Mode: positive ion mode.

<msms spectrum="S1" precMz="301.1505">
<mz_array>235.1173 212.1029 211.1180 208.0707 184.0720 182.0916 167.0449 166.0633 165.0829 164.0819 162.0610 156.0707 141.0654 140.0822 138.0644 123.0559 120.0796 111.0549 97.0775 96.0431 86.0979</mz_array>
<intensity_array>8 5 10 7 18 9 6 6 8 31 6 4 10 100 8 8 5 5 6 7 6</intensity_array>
<assignment>"C11H15N4O2+ (CH6O3 lost)" "C9H14N3O3+ (C3H7NO2 lost)" "C9H15N4O2+ (C3H6O3 lost)" "C9H10N3O3+ (C3H11NO2 lost)" "C7H10N3O3+ (C5H11NO2 lost)" "C8H12N3O2+ (C4H9NO3 lost)" "C7H7N2O3+ (C5H14N2O2 lost)" "" "" "C8H10N3O+ (C4H11NO4 lost)" "" "" "C6H9N2O2+ (C6H12N2O3 lost)" "C6H10N3O+ (C6H11NO4 lost)" "" "" "C8H10N+ (C4H11N3O5 lost)" "C5H7N2O+ (C7H14N2O4 lost)" "" "" ""</assignment>
</msms>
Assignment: Tentative composition C12H21N4O5+. RT 36 s.

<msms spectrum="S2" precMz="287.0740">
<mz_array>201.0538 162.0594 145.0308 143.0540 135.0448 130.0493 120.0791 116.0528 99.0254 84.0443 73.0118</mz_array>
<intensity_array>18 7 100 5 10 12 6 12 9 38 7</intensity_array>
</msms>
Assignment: By mass alone: 130.0493 C5H8NO3+, 84.0443 C4H6NO+. RT 60 s.

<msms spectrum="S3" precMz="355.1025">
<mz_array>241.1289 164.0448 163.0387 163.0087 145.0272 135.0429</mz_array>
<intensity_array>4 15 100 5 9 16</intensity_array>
<assignment>"" "" "C9H7O3+ caffeoyl acylium" "" "C9H5O2+" "C8H7O2+ from *C=Cc1ccc(O)c(O)c1"</assignment>
</msms>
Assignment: Likely Chlorogenic Acid, O=C(C=Cc1ccc(O)c(O)c1)OC1CC(O)(C(=O)O)CC(O)C1O (C16H18O9, [M+H]+). Class: Cinnamic acids and derivatives. RT 110 s.
Chance of each structure for C16H18O9 [M+H]+: Chlorogenic Acid, O=C(C=Cc1ccc(O)c(O)c1)OC1CC(O)(C(=O)O)CC(O)C1O (0.74); Cryptochlorogenic acid, O=C(C=Cc1ccc(O)c(O)c1)OC1C(O)CC(O)(C(=O)O)CC1O (0.04); none of these (0.22)

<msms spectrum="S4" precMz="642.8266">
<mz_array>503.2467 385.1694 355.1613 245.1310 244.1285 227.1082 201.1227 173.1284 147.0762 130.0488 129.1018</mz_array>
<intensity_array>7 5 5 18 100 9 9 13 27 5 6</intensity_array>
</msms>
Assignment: By mass alone: 173.1284 C8H17N2O2+, 147.0762 C5H11N2O3+, 130.0488 C5H8NO3+, 129.1018 C6H13N2O+. RT 223 s.

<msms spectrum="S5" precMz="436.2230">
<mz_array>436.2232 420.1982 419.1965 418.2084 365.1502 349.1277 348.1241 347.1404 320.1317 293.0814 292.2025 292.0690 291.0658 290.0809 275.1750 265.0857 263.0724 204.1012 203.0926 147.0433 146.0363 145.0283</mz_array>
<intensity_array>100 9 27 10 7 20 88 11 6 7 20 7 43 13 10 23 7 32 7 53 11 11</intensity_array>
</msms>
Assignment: Likely formula C25H29N3O4 ([M+H]+, ion C25H30N3O4+). RT 224 s.

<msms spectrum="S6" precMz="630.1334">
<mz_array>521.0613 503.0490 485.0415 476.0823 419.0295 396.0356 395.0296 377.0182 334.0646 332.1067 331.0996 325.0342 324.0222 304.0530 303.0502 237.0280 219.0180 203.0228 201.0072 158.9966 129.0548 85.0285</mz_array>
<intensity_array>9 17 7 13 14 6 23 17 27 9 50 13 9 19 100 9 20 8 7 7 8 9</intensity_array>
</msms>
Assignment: By mass alone: 129.0548 C6H9O3+, 85.0285 C4H5O2+. RT 226 s.

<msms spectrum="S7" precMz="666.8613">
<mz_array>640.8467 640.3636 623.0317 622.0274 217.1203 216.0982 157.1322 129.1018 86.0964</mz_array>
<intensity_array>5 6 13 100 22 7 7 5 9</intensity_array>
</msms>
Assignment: By mass alone: 129.1018 C6H13N2O+, 86.0964 C5H12N+. RT 233 s.

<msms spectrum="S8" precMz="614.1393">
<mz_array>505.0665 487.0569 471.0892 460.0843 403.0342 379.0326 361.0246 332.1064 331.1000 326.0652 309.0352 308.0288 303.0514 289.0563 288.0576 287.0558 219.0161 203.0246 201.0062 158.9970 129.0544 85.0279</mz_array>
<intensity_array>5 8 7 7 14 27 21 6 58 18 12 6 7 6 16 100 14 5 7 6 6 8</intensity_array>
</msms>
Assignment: By mass alone: 129.0544 C6H9O3+, 85.0279 C4H5O2+. RT 238 s.

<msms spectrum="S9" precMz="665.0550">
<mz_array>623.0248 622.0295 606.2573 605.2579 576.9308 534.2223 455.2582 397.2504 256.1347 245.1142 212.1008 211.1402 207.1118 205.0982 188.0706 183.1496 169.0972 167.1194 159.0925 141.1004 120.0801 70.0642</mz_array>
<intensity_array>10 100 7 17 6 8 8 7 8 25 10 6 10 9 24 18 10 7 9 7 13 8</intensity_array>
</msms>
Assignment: By mass alone: 120.0801 C8H10N+. RT 280 s.

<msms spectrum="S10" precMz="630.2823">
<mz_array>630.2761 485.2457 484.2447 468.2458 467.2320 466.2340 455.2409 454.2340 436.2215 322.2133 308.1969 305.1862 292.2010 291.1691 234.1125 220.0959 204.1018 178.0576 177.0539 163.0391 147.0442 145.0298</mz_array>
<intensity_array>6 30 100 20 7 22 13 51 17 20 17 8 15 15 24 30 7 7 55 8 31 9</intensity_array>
<assignment>"C35H40N3O8+ precursor" "" "C28H36O7+•" "" "C30H31N2O3+ (C5H9NO5 lost)" "C28H34O6+•" "C27H35O6+ (C8H5N3O2 lost)" "C27H34O6+•" "C25H30N3O4+ (C10H10O4 lost)" "C19H30O4+•" "" "" "C16H26N3O2+" "C16H23N2O3+" "C13H16NO3+" "C12H14NO3+" "C12H14NO2+" "" "C10H9O3+" "C9H7O3+" "C9H7O2+" ""</assignment>
</msms>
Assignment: [M+H]+ of C35H39N3O8; a weak lead is COc1cc(C=CC(=O)NCCCN(CCCCNC(=O)C=Cc2ccc(O)cc2)C(=O)C=Cc2ccc(O)c(O)c2)ccc1O or something close to it. Class: Cinnamic acids and derivatives. RT 285 s.
Chance of each structure for C35H39N3O8 [M+H]+: COc1cc(C=CC(=O)NCCCCN(CCCNC(=O)C=Cc2ccc(O)cc2)C(=O)C=Cc2ccc(O)c(O)c2)ccc1O (0.30); COc1cc(C=CC(=O)NCCCN(CCCCNC(=O)C=Cc2ccc(O)cc2)C(=O)C=Cc2ccc(O)c(O)c2)ccc1O (0.23); none of these (0.47)

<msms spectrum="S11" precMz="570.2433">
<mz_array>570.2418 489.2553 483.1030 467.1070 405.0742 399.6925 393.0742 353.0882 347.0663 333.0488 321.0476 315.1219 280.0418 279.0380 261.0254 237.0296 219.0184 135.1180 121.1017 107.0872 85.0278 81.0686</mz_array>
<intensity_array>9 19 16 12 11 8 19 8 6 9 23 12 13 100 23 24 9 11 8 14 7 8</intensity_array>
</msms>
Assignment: By mass alone: 85.0278 C4H5O2+. RT 286 s.

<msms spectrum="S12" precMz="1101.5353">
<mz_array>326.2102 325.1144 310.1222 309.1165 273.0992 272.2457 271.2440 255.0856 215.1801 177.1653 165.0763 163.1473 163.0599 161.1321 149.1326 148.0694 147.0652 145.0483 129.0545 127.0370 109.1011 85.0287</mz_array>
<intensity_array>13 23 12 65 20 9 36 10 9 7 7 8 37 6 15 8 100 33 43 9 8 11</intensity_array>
<assignment>"" "" "" "C12H21O9+" "" "" "" "C12H15O6+" "" "" "" "C12H19+" "C6H11O5+" "C12H17+" "C11H17+" "" "C6H11O4+" "C6H9O4+" "C6H9O3+" "" "C8H13+" "C4H5O2+"</assignment>
</msms>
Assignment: [M+H]+ of C50H84O26; a weak lead is C=CC(C)(CCC=C(C)CCC=C(C)CCC=C(C)COC1OC(COC2OC(C)C(O)C(O)C2O)C(O)C(O)C1OC1OC(CO)C(O)C(O)C1O)OC1OC(CO)C(OC2OC(CO)C(O)C(O)C2O)C(O)C1O or something close to it. Class: Prenol lipids. RT 287 s.
Chance of each structure for C50H84O26 [M+H]+: C=CC(C)(CCC=C(C)CCC=C(C)CCC=C(C)COC1OC(COC2OC(C)C(O)C(O)C2O)C(O)C(O)C1OC1OC(CO)C(O)C(O)C1O)OC1OC(CO)C(O)C(O)C1OC1OC(CO)C(O)C(O)C1O (0.20); Capsianoside III, C=CC(C)(CCC=C(C)CCC=C(C)CCC=C(C)COC1OC(CO)C(O)C(O)C1OC1OC(COC2OC(C)C(O)C(O)C2O)C(O)C(O)C1O)OC1OC(CO)C(O)C(O)C1OC1OC(CO)C(O)C(O)C1O (0.17); C=CC(C)(CCC=C(C)CCC=C(C)CCC=C(C)COC1OC(COC2OC(C)C(O)C(O)C2O)C(O)C(O)C1OC1OC(CO)C(O)C(O)C1O)OC1OC(CO)C(OC2OC(CO)C(O)C(O)C2O)C(O)C1O (0.05); C=CC(C)(CCC=C(C)CCC=C(C)C(O)CC=C(C)COC1OC(COC2OC(C)C(O)C(O)C2O)C(OC2OC(C)C(O)C(O)C2O)C(O)C1O)OC1OC(CO)C(O)C(O)C1OC1OC(CO)C(O)C(O)C1O (0.04); none of these (0.54)

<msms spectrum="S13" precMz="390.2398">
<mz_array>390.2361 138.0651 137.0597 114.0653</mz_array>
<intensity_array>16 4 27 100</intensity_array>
<assignment>"C21H32N3O4+ precursor" "" "C8H9O2+" "C4H8N3O+"</assignment>
</msms>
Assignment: Tentative composition C21H32N3O4+. This ion alone may not settle the call. RT 295 s.

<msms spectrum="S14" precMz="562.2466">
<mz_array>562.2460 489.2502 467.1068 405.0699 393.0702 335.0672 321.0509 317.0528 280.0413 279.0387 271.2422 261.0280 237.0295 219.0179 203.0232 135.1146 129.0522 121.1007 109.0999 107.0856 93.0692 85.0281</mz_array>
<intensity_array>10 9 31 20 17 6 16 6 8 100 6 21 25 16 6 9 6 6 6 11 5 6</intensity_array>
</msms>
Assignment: By mass alone: 121.1007 C9H13+, 107.0856 C8H11+, 93.0692 C7H9+, 85.0281 C4H5O2+. RT 298 s.

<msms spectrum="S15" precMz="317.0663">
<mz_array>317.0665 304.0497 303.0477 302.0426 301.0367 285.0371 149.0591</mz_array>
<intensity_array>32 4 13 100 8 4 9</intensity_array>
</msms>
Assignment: Ion formula C16H13O7+; adduct and structure open. RT 298 s.

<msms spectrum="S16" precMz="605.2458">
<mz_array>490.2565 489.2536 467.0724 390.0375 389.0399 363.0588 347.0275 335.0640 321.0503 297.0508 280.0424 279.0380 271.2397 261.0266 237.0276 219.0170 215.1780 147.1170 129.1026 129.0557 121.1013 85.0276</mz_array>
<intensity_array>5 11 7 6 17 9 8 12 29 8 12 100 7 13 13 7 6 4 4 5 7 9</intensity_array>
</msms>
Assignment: By mass alone: 121.1013 C9H13+, 85.0276 C4H5O2+. RT 303 s.

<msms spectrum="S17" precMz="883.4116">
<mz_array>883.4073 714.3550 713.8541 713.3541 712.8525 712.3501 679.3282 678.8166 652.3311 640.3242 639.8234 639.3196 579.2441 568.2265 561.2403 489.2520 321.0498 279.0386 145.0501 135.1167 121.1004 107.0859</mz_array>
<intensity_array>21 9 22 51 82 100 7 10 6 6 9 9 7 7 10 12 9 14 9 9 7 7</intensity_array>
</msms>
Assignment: By mass alone: 145.0501 C7H5N4+, 135.1167 C10H15+, 121.1004 C9H13+. RT 324 s.

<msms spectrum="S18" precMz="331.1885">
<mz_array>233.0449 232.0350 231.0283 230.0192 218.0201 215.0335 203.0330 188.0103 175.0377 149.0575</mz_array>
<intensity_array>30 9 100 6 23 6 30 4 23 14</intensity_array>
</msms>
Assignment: Ion formula C18H28NaO4+; adduct and structure open. This ion alone may not settle the call. Some main peaks are unassigned, so the spectrum may be mixed. RT 340 s.

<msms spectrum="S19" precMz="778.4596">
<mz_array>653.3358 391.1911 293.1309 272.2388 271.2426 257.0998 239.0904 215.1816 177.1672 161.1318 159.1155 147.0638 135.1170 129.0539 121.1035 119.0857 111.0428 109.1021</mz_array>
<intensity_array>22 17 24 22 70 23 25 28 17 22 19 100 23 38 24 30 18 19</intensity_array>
<assignment>"C30H53O15+ (C8H15N lost)" "C28H25NO+•" "C23H17+" "" "" "" "C12H15O5+" "" "" "C12H17+" "C12H15+" "C6H11O4+" "C10H15+" "C6H9O3+" "" "C9H11+" "C6H7O2+" ""</assignment>
</msms>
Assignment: Likely formula C38H64O15 ([M+NH4]+, ion C38H68NO15+). RT 343 s.

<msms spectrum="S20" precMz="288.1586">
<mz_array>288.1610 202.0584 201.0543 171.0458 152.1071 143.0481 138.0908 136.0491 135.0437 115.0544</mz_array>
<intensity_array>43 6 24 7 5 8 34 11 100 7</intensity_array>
<assignment>"C17H22NO3+ precursor" "" "C12H9O3+ (C5H13N lost)" "" "C9H14NO+ from *CC=CC(=O)N1CCCCC1" "C10H7O+ (C7H15NO2 lost)" "C8H12NO+ from *C=CC(=O)N1CCCCC1" "" "C8H7O2+ methylenedioxybenzyl or methoxybenzoyl" "C9H7+ (C8H15NO3 lost)"</assignment>
</msms>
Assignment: Likely Piperanine, O=C(C=CCCc1ccc2c(c1)OCO2)N1CCCCC1 (C17H21NO3, [M+H]+). Class: Benzodioxoles. RT 358 s.
Chance of each structure for C17H21NO3 [M+H]+: Piperanine, O=C(C=CCCc1ccc2c(c1)OCO2)N1CCCCC1 (0.81); none of these (0.19)

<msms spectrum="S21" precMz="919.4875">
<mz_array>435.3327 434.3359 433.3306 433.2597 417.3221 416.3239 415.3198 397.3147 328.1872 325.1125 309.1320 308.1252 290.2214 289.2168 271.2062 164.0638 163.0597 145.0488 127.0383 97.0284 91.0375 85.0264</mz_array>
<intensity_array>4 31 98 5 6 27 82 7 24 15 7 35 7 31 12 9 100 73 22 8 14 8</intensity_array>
<assignment>"" "" "C27H45O4+" "" "" "" "C27H43O3+" "" "C17H28O6+•" "C12H21O10+" "C16H21O6+" "C16H20O6+•" "" "" "" "" "C6H11O5+" "C6H9O4+" "C6H7O3+" "C5H5O2+" "" ""</assignment>
</msms>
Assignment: [M+H]+ of C45H74O19; a weak lead is CC1CCC2(OC1)OC1CC3C4CCC5CC(OC6OC(CO)C(OC7OC(CO)C(O)C(O)C7O)C(O)C6OC6OC(CO)C(O)C(O)C6O)C(O)CC5(C)C4CCC3(C)C1C2C or something close to it. Class: Steroids and steroid derivatives. RT 367 s.
Chance of each structure for C45H74O19 [M+H]+: CC1=C(CCC(C)COC2OC(CO)C(O)C(O)C2O)OC2CC3C4CCC5CC(OC6OC(CO)C(O)C(O)C6OC6OC(CO)C(O)C(O)C6O)C(O)CC5(C)C4CCC3(C)C12 (0.04); CC1CCC2(OC1)OC1CC3C4CCC5CC(OC6OC(CO)C(O)C(OC7OC(CO)C(O)C(O)C7OC7OC(CO)C(O)C(O)C7O)C6O)C(O)CC5(C)C4CCC3(C)C1C2C (0.04); CC1CCC2(OC1)OC1CC3C4CCC5CC(OC6OC(CO)C(OC7OC(CO)C(O)C(O)C7O)C(O)C6OC6OC(CO)C(O)C(O)C6O)C(O)CC5(C)C4CCC3(C)C1C2C (0.03); none of these (0.89)

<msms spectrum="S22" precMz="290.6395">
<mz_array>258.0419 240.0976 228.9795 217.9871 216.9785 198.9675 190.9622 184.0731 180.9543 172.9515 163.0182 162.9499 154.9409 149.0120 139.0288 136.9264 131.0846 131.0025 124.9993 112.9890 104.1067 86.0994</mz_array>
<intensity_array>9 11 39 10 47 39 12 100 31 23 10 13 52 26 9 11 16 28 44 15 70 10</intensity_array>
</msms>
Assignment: Unassigned. RT 393 s.

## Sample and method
Source given for the study: food metagenome
MS platform: maXis
Sample metadata: extract: ethanol; method: C18 RP-UHPLC, Bruker maXis Impact Q-TOF, positive mode LC-MS/MS; material: food and beverage
Project: Global Foodomics dataset 3500
Keywords: food
MassIVE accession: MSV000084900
